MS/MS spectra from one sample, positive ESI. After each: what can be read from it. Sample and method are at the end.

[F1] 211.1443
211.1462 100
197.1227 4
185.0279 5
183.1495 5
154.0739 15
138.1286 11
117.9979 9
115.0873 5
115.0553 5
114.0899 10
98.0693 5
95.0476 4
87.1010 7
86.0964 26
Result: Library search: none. No confident formula. Losses from the precursor: CO to 183.1495. Low-mass fragments fit 115.0873 C5H11N2O+, 86.0964 C5H12N+. Commonly read as 86.0964 (leucine or isoleucine immonium), though other structures fit. Elutes at 269 s.

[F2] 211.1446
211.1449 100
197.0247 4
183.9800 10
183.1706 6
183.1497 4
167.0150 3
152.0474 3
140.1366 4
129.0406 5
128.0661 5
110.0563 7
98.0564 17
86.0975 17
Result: Likely formula C11H18N2O2 ([M+H]+, ion C11H19N2O2+). Elutes at 270 s.

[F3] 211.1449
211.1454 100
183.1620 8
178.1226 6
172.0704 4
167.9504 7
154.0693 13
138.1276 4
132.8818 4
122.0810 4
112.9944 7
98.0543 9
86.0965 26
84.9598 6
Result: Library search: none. No confident formula. Low-mass fragments fit 138.1276 C9H16N+, 86.0965 C5H12N+. Commonly read as 86.0965 (leucine or isoleucine immonium), though other structures fit. Elutes at 271 s.

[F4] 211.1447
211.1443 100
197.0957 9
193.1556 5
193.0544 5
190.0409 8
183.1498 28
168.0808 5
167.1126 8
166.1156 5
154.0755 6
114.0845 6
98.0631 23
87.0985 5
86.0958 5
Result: Likely formula C11H18N2O2 ([M+H]+, ion C11H19N2O2+). Elutes at 272 s.

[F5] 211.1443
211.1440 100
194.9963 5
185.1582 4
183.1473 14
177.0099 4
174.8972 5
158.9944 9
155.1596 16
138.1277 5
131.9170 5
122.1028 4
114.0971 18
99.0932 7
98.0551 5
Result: Best ion formula, uncertain: C11H19N2O2+. Elutes at 273 s.

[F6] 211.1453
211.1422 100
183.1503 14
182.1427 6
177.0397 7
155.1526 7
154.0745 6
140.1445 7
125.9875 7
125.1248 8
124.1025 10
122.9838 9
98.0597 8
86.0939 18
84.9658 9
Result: Ion formula C11H19N2O2+; adduct and structure open. A better scan would help confirm this. Elutes at 275 s.

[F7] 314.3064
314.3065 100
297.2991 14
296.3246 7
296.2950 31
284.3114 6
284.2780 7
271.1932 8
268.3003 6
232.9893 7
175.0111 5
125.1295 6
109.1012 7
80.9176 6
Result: Likely formula C19H39NO2 ([M+H]+, ion C19H40NO2+). Elutes at 276 s.

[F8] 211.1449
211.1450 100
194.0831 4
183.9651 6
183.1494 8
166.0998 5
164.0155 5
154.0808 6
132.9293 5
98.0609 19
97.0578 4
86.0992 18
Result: Likely formula C11H18N2O2 ([M+H]+, ion C11H19N2O2+). Elutes at 277 s.

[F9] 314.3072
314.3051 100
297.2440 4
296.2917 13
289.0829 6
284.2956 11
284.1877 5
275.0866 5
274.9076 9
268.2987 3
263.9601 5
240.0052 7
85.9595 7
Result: Ion formula C19H40NO2+; adduct and structure open. A better scan would help confirm this. Elutes at 278 s.

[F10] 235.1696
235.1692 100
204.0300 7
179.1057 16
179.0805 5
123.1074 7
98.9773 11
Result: Likely formula C15H22O2 ([M+H]+, ion C15H23O2+). Elutes at 279 s.

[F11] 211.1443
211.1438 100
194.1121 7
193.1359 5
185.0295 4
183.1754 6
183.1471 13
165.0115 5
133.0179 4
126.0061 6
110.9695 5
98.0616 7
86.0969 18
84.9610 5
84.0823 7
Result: Ion formula C11H19N2O2+; adduct and structure open. Elutes at 279 s.

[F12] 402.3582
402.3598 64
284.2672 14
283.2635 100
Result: Best ion formula, uncertain: C23H48NO4+. A better scan would help confirm this. (p = 0.75). Elutes at 283 s.
Assigned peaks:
- 283.2635 C18H35O2+
- 402.3598 precursor

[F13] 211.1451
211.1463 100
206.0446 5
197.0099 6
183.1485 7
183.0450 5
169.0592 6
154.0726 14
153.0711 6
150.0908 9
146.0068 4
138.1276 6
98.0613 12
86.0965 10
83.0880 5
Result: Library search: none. No confident formula. Low-mass fragments fit 138.1276 C9H16N+, 86.0965 C5H12N+. Commonly read as 86.0965 (leucine or isoleucine immonium), though other structures fit. Elutes at 284 s.

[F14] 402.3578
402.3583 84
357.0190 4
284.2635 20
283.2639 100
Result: Ion formula C23H48NO4+; adduct and structure open. A better scan would help confirm this. (p = 0.91). Elutes at 285 s.
Assigned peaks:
- 283.2639 C18H35O2+
- 402.3583 precursor

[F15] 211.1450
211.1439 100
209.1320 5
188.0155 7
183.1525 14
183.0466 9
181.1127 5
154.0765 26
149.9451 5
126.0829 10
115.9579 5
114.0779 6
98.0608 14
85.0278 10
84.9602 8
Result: Best ion formula, uncertain: C11H19N2O2+. Elutes at 285 s.

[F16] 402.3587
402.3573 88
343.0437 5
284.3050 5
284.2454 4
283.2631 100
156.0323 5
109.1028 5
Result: Best ion formula, uncertain: C23H48NO4+. (p = 0.60). Elutes at 285 s.
Assigned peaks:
- 283.2631 C18H35O2+
- 402.3573 precursor

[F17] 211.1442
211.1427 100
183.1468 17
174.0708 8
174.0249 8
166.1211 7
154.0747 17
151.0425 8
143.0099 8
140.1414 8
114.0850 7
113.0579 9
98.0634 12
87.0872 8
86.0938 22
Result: Ion formula C11H19N2O2+; adduct and structure open. A better scan would help confirm this. Elutes at 285 s.

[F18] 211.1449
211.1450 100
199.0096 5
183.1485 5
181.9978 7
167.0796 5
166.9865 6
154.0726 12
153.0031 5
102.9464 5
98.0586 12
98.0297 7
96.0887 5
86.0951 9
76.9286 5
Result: [M+H]+ of C11H18N2O2; a weak lead is Cyclo(proline-leucine), CC(C)CC1NC(=O)C2CCCN2C1=O or something close to it. Elutes at 286 s.

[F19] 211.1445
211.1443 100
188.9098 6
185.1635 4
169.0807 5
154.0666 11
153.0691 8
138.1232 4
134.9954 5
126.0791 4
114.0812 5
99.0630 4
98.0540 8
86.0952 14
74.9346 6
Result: Likely formula C11H18N2O2 ([M+H]+, ion C11H19N2O2+). Elutes at 287 s.

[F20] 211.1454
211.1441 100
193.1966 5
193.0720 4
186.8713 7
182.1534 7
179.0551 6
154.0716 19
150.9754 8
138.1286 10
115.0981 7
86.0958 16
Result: Ion formula C11H19N2O2+; adduct and structure open. A better scan would help confirm this. Elutes at 291 s.

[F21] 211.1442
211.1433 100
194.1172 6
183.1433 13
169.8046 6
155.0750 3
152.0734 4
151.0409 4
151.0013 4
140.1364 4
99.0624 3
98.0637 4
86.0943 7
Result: Likely formula C11H18N2O2 ([M+H]+, ion C11H19N2O2+). Elutes at 292 s.

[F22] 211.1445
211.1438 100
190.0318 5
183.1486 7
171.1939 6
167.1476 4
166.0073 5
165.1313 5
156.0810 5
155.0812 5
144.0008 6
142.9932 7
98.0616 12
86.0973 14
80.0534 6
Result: Likely formula C11H18N2O2 ([M+H]+, ion C11H19N2O2+). Elutes at 295 s.

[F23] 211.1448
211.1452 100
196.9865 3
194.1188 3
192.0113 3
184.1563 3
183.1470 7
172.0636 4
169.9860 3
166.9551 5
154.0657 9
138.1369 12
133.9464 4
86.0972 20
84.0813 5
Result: Likely formula C11H18N2O2 ([M+H]+, ion C11H19N2O2+). Elutes at 298 s.

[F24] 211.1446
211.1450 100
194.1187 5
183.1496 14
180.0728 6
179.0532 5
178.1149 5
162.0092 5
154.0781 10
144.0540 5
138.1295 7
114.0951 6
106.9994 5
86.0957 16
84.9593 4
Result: [M+H]+ of C11H18N2O2; a weak lead is Cyclo(proline-leucine), CC(C)CC1NC(=O)C2CCCN2C1=O or something close to it. Elutes at 298 s.

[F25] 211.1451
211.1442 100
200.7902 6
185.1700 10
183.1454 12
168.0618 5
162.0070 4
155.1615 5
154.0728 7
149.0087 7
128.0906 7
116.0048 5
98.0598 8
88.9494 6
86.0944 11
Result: Ion formula C11H19N2O2+; adduct and structure open. A better scan would help confirm this. Elutes at 299 s.

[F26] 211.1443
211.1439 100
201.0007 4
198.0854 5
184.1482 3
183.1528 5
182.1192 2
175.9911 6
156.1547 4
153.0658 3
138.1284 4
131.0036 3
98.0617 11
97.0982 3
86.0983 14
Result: Best ion formula, uncertain: C11H19N2O2+. Elutes at 300 s.

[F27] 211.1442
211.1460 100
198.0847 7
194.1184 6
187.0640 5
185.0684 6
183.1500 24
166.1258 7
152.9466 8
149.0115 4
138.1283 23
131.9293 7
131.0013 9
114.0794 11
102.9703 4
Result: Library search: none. Candidate ion formulas, none certain: C11H19N2O2+, score 0.88. Top candidate: [M+H]+ of C11H18N2O2. Assuming C11H19N2O2+: peaks explained: 194.1184 C11H16NO2+, 183.1500 C10H19N2O+, 138.1283 C9H16N+. Losses from the precursor: CO to 183.1500. Elutes at 300 s.

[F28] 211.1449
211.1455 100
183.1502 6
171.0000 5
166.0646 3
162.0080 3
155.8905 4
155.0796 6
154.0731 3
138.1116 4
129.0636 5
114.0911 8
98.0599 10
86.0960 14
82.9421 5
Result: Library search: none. Candidate ion formulas, none certain: C11H19N2O2+, score 0.46. Losses from the precursor: CO to 183.1502. Low-mass fragments fit 86.0960 C5H12N+. Commonly read as 86.0960 (leucine or isoleucine immonium), though other structures fit. Elutes at 301 s.

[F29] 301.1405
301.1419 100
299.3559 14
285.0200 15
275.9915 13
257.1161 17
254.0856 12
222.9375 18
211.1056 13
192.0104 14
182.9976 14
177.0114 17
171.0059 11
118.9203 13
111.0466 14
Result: Best ion formula, uncertain: C16H22NaO4+. A better scan would help confirm this. Some main peaks are unassigned, so the spectrum may be mixed. Elutes at 301 s.

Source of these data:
Study organism: Homo sapiens
Mass spectrometer: maXis
Extract: SPE, 100% methanol elution
Method: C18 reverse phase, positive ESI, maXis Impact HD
Setting: anaerobic
Material: culture supernatant
Medium: reinforced clostridial medium
Strain: Prevotella bivia DNF00650
Title: HMP cultures full set
